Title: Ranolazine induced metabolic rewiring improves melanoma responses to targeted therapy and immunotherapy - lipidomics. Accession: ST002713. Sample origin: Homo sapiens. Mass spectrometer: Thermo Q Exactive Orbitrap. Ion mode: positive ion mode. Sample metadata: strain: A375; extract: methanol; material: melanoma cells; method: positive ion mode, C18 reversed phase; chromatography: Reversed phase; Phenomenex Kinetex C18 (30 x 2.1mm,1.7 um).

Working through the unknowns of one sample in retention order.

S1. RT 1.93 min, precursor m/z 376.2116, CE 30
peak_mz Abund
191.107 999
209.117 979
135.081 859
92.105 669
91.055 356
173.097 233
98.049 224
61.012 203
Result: Likely Bisphenol A (2,3-dihydroxypropyl) glycidyl ether, CC(C)(c1ccc(OCC(O)CO)cc1)c1ccc(OCC2CO2)cc1 (C21H26O5, [M+NH4]+). Estimated probability 0.85.
Peak formulas, by exact mass: 91.055 C7H7+; 135.081 C9H11O+; 173.097 C12H13O+; 191.107 C12H15O2+ (*C(C)(C)c1ccc(OCC2CO2)cc1)
Ranked candidates for C21H26O5 [M+NH4]+: Bisphenol A (2,3-dihydroxypropyl) glycidyl ether, CC(C)(c1ccc(OCC(O)CO)cc1)c1ccc(OCC2CO2)cc1: 85%; other: 15%

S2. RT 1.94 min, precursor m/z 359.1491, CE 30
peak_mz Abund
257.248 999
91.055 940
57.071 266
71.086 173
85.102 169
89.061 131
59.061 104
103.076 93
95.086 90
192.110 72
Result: Small ions: 103.076 C5H11O2+, 95.086 C7H11+, 91.055 C7H7+, 89.061 C4H9O2+, 85.102 C6H13+, 71.086 C5H11+, 59.061 C2H7N2+, 57.071 C4H9+. The spectrum may be mixed.

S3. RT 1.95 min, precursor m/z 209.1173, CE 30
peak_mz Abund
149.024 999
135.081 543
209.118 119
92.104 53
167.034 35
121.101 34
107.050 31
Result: Ion formula C12H17O3+; adduct and structure open. Possibly formed in the source. Some main peaks are unassigned, so the spectrum may be mixed. The spectrum may be mixed.

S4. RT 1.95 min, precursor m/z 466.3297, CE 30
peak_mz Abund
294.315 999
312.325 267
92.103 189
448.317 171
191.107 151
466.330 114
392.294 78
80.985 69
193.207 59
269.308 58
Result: Tentative composition C23H49NO6P+. A better scan would help confirm this.

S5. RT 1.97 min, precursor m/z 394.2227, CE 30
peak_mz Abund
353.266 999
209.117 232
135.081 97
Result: Ion formula C21H32NO6+; adduct and structure open. Some main peaks are unassigned, so the spectrum may be mixed.

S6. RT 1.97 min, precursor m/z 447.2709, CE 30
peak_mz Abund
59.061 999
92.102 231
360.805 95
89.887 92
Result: Tentative composition C24H40NaO6+. Another ion of the same compound would help confirm this. Some main peaks are unassigned, so the spectrum may be mixed.

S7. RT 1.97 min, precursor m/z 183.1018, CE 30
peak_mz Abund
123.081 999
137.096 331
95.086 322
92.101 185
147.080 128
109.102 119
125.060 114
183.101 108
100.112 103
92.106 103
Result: Ion C10H15O3+, likely [M+H]+ of C10H14O3; structure open. Estimated probability 0.81.
Peak formulas, by exact mass: 95.086 C7H11+ (loss of C3H4O3); 109.102 C8H13+ (loss of C2H2O3); 123.081 C8H11O+ (loss of C2H4O2); 125.060 C7H9O2+ (loss of C3H6O); 137.096 C9H13O+ (loss of CH2O2); 183.101 precursor

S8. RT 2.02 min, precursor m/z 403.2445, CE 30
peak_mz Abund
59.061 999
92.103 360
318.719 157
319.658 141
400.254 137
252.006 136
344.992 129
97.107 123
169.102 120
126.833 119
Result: Small ions: 169.102 C13H13+, 59.061 C2H7N2+. The spectrum may be mixed.

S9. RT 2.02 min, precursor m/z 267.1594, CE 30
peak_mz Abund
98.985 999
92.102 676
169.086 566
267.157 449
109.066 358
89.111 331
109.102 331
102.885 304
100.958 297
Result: Ion formula C15H23O4+; adduct and structure open. A better scan would help confirm this. Some main peaks are unassigned, so the spectrum may be mixed. The spectrum may be mixed.

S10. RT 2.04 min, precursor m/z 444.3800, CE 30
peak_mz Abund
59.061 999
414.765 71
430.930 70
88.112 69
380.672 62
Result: Ranked ion formulas (unconfirmed): C24H50N3O4+ 0.55. Top candidate: [M+H]+ of C24H49N3O4. Assuming C24H50N3O4+: fragments: 88.112 C5H14N+, 59.061 C2H7N2+.

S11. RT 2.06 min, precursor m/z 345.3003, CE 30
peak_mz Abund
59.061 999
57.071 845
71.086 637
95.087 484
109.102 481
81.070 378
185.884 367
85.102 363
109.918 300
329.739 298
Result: Tentative composition C20H41O4+. Estimated probability 0.73.
Peak formulas, by exact mass: 57.071 C4H9+; 71.086 C5H11+; 81.070 C6H9+; 85.102 C6H13+; 95.087 C7H11+; 109.102 C8H13+

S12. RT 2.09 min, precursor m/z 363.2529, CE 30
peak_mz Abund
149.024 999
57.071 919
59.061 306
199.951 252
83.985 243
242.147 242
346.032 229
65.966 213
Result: [M+H]+ of C22H34O4; a weak lead is Diheptyl phthalate, CCCCCCCOC(=O)c1ccccc1C(=O)OCCCCCCC or something close to it. Estimated probability 0.60.
Peak formulas, by exact mass: 57.071 C4H9+; 83.985 C3O3+•; 149.024 C8H5O3+
Ranked candidates for C22H34O4 [M+H]+: Diisoheptyl phthalate, CC(C)CCCCOC(=O)c1ccccc1C(=O)OCCCCC(C)C: 22%; Diheptyl phthalate, CCCCCCCOC(=O)c1ccccc1C(=O)OCCCCCCC: 10%; other: 68%

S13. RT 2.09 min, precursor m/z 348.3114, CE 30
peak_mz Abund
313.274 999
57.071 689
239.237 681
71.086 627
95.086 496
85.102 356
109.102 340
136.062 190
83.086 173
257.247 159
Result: Ion formula C19H42NO4+; adduct and structure open. Estimated probability 1.00.
Peak formulas, by exact mass: 57.071 C4H9+; 71.086 C5H11+; 83.086 C6H11+; 85.102 C6H13+; 95.086 C7H11+; 109.102 C8H13+

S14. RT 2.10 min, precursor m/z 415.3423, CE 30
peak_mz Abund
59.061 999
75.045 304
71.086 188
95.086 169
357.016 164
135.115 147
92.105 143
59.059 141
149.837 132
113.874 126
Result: Tentative composition C24H47O5+. A better scan would help confirm this. Some main peaks are unassigned, so the spectrum may be mixed.

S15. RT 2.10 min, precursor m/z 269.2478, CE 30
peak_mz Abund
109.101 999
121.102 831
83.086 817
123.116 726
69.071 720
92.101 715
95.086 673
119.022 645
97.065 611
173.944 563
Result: Tentative composition C17H33O2+. Estimated probability 0.69. The spectrum may be mixed.
Peak formulas, by exact mass: 69.071 C5H9+; 83.086 C6H11+; 95.086 C7H11+; 97.065 C6H9O+; 109.101 C8H13+; 121.102 C9H13+
